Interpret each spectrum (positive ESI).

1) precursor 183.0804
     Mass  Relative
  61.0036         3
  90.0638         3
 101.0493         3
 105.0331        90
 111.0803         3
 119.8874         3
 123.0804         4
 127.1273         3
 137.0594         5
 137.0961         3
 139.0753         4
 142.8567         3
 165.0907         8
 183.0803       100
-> Likely Benzophenone, O=C(c1ccccc1)c1ccccc1 (C13H10O, [M+H]+). Class: Benzene and substituted derivatives. RT = 0.3 min.
Peaks: 105.0331 = C7H5O+ benzoyl; 183.0803 = precursor
Candidates for C13H10O [M+H]+, with the chance of each: 0.84 Benzophenone, O=C(c1ccccc1)c1ccccc1; 0.16 none of these

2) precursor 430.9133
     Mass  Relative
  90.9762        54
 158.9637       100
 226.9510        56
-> Likely salt cluster ion: C6H6O12Na7+. RT = 0.6 min

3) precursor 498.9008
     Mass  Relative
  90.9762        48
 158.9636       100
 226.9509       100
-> Likely salt cluster ion: C7H3O10F6Na6+. RT = 0.6 min

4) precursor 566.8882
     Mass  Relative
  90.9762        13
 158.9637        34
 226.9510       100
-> Likely inorganic or metal-containing ion. RT = 0.6 min

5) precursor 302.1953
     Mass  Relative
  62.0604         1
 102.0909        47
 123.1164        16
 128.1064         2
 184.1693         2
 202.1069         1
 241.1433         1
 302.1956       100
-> [M+H]+ of C15H27NO5; best candidate, uncertain: CC1(C)CC(OC(=O)CCC(=O)O)CC(C)(C)N1CCO. RT = 0.6 min.
Peaks: 102.0909 = C5H12NO+; 123.1164 = C9H15+; 128.1064 = C7H14NO+; 184.1693 = C11H22NO+; 302.1956 = precursor
Candidates for C15H27NO5 [M+H]+, with the chance of each: 0.65 CC1(C)CC(OC(=O)CCC(=O)O)CC(C)(C)N1CCO; 0.05 CC1(C)CC(O)CC(C)(C)N1CCOC(=O)CCC(=O)O; 0.04 CCON1C(C)(C)CC(OC(=O)CCC(=O)O)CC1(C)C; 0.03 CC(O)N1C(C)(C)CC(OC(=O)CCC(=O)O)CC1(C)C; 0.23 none of these

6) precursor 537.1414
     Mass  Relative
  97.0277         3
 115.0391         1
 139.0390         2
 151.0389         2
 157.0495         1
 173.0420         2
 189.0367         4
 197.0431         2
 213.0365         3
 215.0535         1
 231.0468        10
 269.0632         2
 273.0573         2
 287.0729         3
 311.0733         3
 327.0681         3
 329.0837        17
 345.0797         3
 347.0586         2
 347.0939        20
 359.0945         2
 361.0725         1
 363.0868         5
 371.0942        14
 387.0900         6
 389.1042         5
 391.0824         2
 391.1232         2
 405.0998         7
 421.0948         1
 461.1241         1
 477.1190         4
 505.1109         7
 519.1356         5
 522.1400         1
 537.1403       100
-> Tentative composition C19H30NaO16+. RT = 0.6 min.
Peaks: 97.0277 = C5H5O2+; 115.0391 = C5H7O3+; 139.0390 = C7H7O3+; 151.0389 = C8H7O3+; 157.0495 = C7H9O4+; 173.0420 = C5H10NaO5+; 189.0367 = C5H10NaO6+; 197.0431 = C9H9O5+; 213.0365 = C7H10NaO6+; 215.0535 = C9H11O6+; 231.0468 = C7H12NaO7+; 269.0632 = C10H14NaO7+; 273.0573 = C9H14NaO8+; 287.0729 = C10H16NaO8+; 311.0733 = C12H16NaO8+; 327.0681 = C12H16NaO9+; 329.0837 = C12H18NaO9+; 345.0797 = C14H17O10+; 347.0939 = C12H20NaO10+; 359.0945 = C13H20NaO10+; 361.0725 = C12H18NaO11+; 371.0942 = C14H20NaO10+; 389.1042 = C14H22NaO11+; 391.0824 = C13H20NaO12+; 391.1232 = C16H23O11+; 405.0998 = C14H22NaO12+; 461.1241 = C17H26NaO13+; 477.1190 = C17H26NaO14+; 537.1403 = precursor

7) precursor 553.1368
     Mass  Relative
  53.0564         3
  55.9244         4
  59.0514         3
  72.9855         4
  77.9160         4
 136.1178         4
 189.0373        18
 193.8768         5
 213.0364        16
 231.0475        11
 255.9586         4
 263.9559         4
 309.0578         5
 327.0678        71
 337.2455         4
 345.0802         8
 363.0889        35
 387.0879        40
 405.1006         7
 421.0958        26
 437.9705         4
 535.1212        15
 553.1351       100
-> Tentative composition C19H30NaO17+. RT = 0.8 min.
Peaks: 189.0373 = C5H10NaO6+; 213.0364 = C7H10NaO6+; 231.0475 = C7H12NaO7+; 309.0578 = C12H14NaO8+; 327.0678 = C12H16NaO9+; 345.0802 = C14H17O10+; 363.0889 = C12H20NaO11+; 387.0879 = C14H20NaO11+; 405.1006 = C16H21O12+; 421.0958 = C16H21O13+; 553.1351 = precursor

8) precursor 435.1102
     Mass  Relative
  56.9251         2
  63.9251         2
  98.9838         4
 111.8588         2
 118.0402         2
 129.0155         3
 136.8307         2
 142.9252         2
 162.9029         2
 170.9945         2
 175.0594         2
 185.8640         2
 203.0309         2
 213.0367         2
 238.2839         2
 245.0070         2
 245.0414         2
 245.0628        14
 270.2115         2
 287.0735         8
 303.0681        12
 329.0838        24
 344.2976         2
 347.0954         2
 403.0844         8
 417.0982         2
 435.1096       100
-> Tentative composition C15H24NaO13+. Class: Organooxygen compounds. RT = 0.9 min.
Peaks: 129.0155 = C3H6NaO4+; 175.0594 = C7H11O5+; 213.0367 = C7H10NaO6+; 245.0628 = C8H14NaO7+; 287.0735 = C10H16NaO8+; 303.0681 = C10H16NaO9+; 329.0838 = C12H18NaO9+; 347.0954 = C14H19O10+; 403.0844 = C14H20NaO12+; 417.0982 = C15H22NaO12+; 435.1096 = precursor

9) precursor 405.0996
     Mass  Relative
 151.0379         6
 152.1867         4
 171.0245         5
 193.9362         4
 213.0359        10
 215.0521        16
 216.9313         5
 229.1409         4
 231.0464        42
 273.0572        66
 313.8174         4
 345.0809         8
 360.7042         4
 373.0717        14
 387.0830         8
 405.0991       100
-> Ranked ion formulas (unconfirmed): C14H22NaO12+ (68% of fragment height). The first would be C14H22O12 as [M+Na]+. If C14H22NaO12+: peaks explained: 373.0717 C13H18NaO11+, 345.0809 C14H17O10+, 273.0572 C9H14NaO8+, 231.0464 C7H12NaO7+, 215.0521 C7H12NaO6+, 213.0359 C7H10NaO6+, 151.0379 C8H7O3+. Neutral losses: C5H8O4 to 273.0572. RT = 0.9 min

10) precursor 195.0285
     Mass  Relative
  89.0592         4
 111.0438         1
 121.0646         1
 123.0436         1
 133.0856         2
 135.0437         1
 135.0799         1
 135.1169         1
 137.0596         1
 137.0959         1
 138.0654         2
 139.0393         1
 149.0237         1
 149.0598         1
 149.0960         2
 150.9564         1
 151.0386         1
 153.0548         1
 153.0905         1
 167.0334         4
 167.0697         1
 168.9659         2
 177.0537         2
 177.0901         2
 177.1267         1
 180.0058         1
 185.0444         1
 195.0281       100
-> Tentative composition C9H7O5+. The call may need more than this one scan. RT = 0.9 min

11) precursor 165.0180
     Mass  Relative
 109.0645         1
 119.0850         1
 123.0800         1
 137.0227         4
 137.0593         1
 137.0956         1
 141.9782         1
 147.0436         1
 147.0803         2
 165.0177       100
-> Neutral losses: CO to 137.0227. RT = 1.0 min

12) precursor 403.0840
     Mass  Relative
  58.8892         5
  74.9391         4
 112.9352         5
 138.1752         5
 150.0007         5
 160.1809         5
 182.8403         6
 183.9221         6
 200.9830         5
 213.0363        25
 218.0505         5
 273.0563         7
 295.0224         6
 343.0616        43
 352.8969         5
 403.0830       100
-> Tentative composition C14H20NaO12+. RT = 1.0 min.
Peaks: 213.0363 = C7H10NaO6+; 273.0563 = C9H14NaO8+; 343.0616 = C12H16NaO10+; 403.0830 = precursor

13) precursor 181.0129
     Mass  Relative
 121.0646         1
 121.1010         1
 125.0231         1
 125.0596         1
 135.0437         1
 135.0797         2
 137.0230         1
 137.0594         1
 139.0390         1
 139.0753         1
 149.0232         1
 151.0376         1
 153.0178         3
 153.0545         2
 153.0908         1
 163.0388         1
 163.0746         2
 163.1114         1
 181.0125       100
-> Tentative composition C8H5O5+. RT = 1.0 min

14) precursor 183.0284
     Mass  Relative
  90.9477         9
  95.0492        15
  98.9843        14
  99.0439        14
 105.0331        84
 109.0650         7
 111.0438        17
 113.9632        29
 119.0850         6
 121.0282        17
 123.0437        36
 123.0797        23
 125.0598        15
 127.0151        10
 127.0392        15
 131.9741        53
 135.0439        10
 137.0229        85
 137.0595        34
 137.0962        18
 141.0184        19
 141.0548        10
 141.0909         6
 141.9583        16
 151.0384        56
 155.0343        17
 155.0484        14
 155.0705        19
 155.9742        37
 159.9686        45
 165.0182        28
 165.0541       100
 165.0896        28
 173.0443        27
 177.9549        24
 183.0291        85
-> C8H7O5+; most likely C8H6O5 as [M+H]+. No structure assigned. RT = 1.7 min

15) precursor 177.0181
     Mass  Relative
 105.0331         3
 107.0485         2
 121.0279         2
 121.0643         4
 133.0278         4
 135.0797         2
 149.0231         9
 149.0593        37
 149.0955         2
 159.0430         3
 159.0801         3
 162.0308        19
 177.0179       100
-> Neutral losses: CO to 149.0231, CO2 to 133.0278. RT = 2.1 min

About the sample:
Source given for the study: environmental samples
Mass spectrometer: LTQ Orbitrap Elite
Run details: material: sea spray aerosol on filter
Data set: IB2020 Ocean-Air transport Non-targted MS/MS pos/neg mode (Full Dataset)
